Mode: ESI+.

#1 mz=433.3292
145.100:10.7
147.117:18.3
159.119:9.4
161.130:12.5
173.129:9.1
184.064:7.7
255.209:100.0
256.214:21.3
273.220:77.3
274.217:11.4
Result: Tentative composition C27H45O4+. RT 6.2 min.
Annotated peaks: 145.100 C11H13+; 147.117 C11H15+; 255.209 C19H27+; 273.220 C19H29O+

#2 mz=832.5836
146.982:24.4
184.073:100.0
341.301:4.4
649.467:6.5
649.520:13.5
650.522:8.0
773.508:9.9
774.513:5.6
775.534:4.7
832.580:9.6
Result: Tentative composition C46H84NNaO8P+. Class: Glycerophospholipids. RT 7.8 min.
Annotated peaks: 146.982 C2H5NaO4P+; 341.301 C21H41O3+; 773.508 C43H75NaO8P+

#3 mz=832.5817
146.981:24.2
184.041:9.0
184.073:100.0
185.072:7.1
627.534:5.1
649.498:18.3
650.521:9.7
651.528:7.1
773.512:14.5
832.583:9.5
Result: Tentatively the lipid PC 40:7 (C48H82NO8P, [M+H]+). RT 7.9 min.
Annotated peaks: 184.073 C5H15NO4P+; 627.534 C41H71O4+; 650.521 C39H73NO4P+; 773.512 C45H74O8P+; 832.583 C48H83NO8P+ (precursor)

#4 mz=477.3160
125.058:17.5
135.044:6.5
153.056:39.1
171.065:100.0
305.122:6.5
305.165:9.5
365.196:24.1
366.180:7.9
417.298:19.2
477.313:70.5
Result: Ion C26H46NaO6+, likely [M+Na]+ of C26H46O6; structure open. RT 8.2 min.
Structure candidates for C26H46O6 [M+Na]+, most likely first: CCCCC(CC)COC(=O)C1CCC(OC(C)=O)CC1C(=O)OCC(CC)CCCC (in silico), p=6%; CCCCC(CC)COC(=O)C1CC(OC(C)=O)CC(C(=O)OCC(CC)CCCC)C1 (in silico), p=4%; none of these, p=90%
Annotated peaks: 135.044 C8H7O2+; 153.056 C8H9O3+; 171.065 C8H11O4+; 365.196 C18H30NaO6+; 417.298 C24H42NaO4+; 477.313 C26H46NaO6+ (precursor)

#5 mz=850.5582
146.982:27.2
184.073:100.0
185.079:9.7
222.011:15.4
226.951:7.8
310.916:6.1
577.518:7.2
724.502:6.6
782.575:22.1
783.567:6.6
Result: Tentatively the lipid PS 41:6 (C47H80NO10P, [M+H]+). RT 8.3 min.
Annotated peaks: 184.073 C5H15NO4P+; 577.518 C37H69O4+

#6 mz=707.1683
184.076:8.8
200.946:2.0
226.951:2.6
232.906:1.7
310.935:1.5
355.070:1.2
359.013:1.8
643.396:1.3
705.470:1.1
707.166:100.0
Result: Reads as siloxane background ion. A better scan would help confirm this. RT 8.6 min.

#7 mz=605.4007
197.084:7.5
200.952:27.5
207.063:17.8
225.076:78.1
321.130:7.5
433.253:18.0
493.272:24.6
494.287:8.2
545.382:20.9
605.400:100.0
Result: Tentative composition C33H58NaO8+. RT 8.6 min.
Annotated peaks: 225.076 C11H13O5+; 433.253 C23H38NaO6+; 493.272 C25H42NaO8+; 545.382 C31H54NaO6+; 605.400 C33H58NaO8+ (precursor)

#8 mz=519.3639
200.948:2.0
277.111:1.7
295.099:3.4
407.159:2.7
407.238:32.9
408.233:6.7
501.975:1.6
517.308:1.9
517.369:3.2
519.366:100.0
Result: Ion C29H52NaO6+, likely [M+Na]+ of C29H52O6; structure open. A better scan would help confirm this. RT 8.7 min.
Annotated peaks: 407.238 C21H36NaO6+; 519.366 C29H52NaO6+ (precursor)

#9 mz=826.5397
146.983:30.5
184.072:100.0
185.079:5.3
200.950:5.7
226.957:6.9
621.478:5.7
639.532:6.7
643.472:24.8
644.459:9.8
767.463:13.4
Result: Probably PC 40:9;O, C48H78NO9P, as [M+H-H2O]+. RT 8.7 min.
Annotated peaks: 146.983 C4H4O4P+; 184.072 C5H15NO4P+; 185.079 C9H13O4+; 767.463 C45H68O8P+

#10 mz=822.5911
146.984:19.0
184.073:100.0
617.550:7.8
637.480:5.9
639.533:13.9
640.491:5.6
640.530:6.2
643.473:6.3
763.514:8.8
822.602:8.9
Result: Tentative composition C47H85NO8P+. RT 8.7 min.
Annotated peaks: 146.984 C4H4O4P+; 184.073 C5H15NO4P+; 617.550 C40H73O4+; 637.480 C34H70O8P+; 643.473 C36H68O7P+; 822.602 C47H85NO8P+ (precursor)

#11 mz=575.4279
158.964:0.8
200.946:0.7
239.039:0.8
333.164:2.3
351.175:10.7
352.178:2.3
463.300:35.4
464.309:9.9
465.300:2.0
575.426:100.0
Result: Tentative composition C33H60NaO6+. A better scan would help confirm this. RT 9.3 min.
Structure candidates for C33H60O6 [M+Na]+, most likely first: tris(2-ethylhexyl) cyclohexane-1,2,4-tricarboxylate, CCCCC(CC)COC(=O)C1CCC(C(=O)OCC(CC)CCCC)C(C(=O)OCC(CC)CCCC)C1, p=9%; tris(2-ethylhexyl) cyclohexane-1,3,5-tricarboxylate, CCCCC(CC)COC(=O)C1CC(C(=O)OCC(CC)CCCC)CC(C(=O)OCC(CC)CCCC)C1, p=4%; tris(6-methylheptyl) cyclohexane-1,2,4-tricarboxylate, CC(C)CCCCCOC(=O)C1CCC(C(=O)OCCCCCC(C)C)C(C(=O)OCCCCCC(C)C)C1, p=4%; tris(6-methylheptyl) cyclohexane-1,3,5-tricarboxylate, CC(C)CCCCCOC(=O)C1CC(C(=O)OCCCCCC(C)C)CC(C(=O)OCCCCCC(C)C)C1, p=3%; tris(2-ethylhexyl) cyclohexane-1,2,3-tricarboxylate, CCCCC(CC)COC(=O)C1CCCC(C(=O)OCC(CC)CCCC)C1C(=O)OCC(CC)CCCC, p=3%; none of these, p=77%
Annotated peaks: 333.164 C17H26NaO5+; 351.175 C17H28NaO6+; 463.300 C25H44NaO6+; 575.426 C33H60NaO6+ (precursor)

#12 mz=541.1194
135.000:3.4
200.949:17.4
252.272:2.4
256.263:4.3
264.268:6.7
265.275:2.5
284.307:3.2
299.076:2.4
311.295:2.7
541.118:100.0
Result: Reads as siloxane background ion. A better scan would help confirm this. RT 9.3 min.

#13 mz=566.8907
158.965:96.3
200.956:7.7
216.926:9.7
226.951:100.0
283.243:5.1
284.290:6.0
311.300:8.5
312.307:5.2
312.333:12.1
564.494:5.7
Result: Reads as inorganic or metal-containing ion. RT 9.4 min.

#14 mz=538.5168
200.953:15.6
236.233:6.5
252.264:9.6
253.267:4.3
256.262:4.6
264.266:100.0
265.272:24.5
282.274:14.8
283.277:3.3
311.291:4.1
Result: Tentatively the lipid Cer 34:1;O2 (C34H67NO3, [M+H]+). A better scan would help confirm this. RT 9.4 min.
Annotated peaks: 256.262 C16H34NO+; 264.266 C18H34N+; 311.291 C20H39O2+

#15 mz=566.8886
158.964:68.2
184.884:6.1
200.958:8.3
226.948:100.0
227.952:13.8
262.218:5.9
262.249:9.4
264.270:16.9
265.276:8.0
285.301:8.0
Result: Likely salt cluster ion: C8O8F12Na5+. A better scan would help confirm this. RT 9.4 min.

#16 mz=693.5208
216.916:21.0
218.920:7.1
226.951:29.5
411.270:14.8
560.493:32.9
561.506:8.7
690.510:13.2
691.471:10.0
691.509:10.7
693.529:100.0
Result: Reads as inorganic or metal-containing ion. A better scan would help confirm this. RT 9.5 min.

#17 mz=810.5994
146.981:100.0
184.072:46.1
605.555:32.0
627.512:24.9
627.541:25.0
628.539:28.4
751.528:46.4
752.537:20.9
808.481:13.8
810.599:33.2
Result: Tentative composition C46H85NO8P+. Class: Glycerophospholipids. RT 9.5 min.
Annotated peaks: 184.072 C5H15NO4P+; 605.555 C39H73O4+; 751.528 C43H76O8P+; 810.599 C46H85NO8P+ (precursor)

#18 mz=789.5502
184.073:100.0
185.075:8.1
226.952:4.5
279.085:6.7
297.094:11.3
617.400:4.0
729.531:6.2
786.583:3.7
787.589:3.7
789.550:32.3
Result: Tentatively the lipid SM 40:8;O3 (C45H77N2O7P, [M+H]+). RT 9.6 min.
Annotated peaks: 184.073 C5H15NO4P+; 729.531 C43H74N2O5P+; 789.550 C45H78N2O7P+ (precursor)

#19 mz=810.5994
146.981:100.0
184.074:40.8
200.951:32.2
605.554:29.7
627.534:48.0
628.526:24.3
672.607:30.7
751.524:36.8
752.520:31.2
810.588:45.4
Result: Tentative composition C46H85NO8P+. RT 9.6 min.

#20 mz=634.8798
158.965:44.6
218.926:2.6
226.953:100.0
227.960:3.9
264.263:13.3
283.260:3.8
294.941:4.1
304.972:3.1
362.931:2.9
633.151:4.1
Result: Reads as inorganic or metal-containing ion. RT 9.7 min.

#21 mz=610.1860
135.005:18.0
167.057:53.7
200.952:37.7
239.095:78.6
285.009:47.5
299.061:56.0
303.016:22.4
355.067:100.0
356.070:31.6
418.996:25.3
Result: Reads as siloxane background ion. RT 9.7 min.

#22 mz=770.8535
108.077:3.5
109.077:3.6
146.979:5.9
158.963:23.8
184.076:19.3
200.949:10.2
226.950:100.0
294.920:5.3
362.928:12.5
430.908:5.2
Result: Likely salt cluster ion: C11H7O18F6Na10+. RT 9.9 min.

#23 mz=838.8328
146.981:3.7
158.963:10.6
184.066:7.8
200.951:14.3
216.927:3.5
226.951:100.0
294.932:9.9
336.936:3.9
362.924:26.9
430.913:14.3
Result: Likely salt cluster ion: C9H8O17F12P2Na7+. RT 9.9 min.

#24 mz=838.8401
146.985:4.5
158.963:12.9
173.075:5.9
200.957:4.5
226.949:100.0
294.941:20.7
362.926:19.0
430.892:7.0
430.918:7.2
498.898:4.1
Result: Likely salt cluster ion: C12H8O20F6Na11+. RT 9.9 min.

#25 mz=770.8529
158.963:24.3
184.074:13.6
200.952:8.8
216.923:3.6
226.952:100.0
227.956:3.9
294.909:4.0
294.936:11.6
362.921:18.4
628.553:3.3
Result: Likely salt cluster ion: C11H7O18F6Na10+. RT 10.0 min.

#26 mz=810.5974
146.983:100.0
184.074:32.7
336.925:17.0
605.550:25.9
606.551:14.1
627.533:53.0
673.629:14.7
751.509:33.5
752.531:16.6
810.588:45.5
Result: Ion C46H85NO8P+, likely [M+H]+ of C46H84NO8P; structure open. Class: Glycerophospholipids. RT 10.1 min.
Annotated peaks: 146.983 C4H4O4P+; 605.550 C39H73O4+; 627.533 C41H71O4+

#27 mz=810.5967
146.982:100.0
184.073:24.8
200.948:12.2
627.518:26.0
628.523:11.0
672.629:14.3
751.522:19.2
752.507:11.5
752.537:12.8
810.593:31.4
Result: Tentative composition C46H85NO8P+. RT 10.1 min.

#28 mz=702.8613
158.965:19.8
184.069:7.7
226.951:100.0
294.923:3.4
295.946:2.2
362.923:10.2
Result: Likely salt cluster ion: C7H14O21P2Na9+. A better scan would help confirm this. RT 10.2 min.

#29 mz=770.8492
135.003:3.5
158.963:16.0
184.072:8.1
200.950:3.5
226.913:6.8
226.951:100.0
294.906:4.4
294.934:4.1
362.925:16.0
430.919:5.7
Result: Likely salt cluster ion: C11H7O18F6Na10+. RT 10.2 min.

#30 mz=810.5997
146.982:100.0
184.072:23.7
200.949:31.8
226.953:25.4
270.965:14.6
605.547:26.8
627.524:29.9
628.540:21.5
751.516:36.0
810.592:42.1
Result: The ion is C46H85NO8P+. RT 10.3 min.

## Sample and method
Source given for the study: animalia
Mass spectrometer: maXis
Preparation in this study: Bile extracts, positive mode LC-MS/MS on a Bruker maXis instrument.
Method: positive mode LC-MS/MS, maXis
Material: bile
Study: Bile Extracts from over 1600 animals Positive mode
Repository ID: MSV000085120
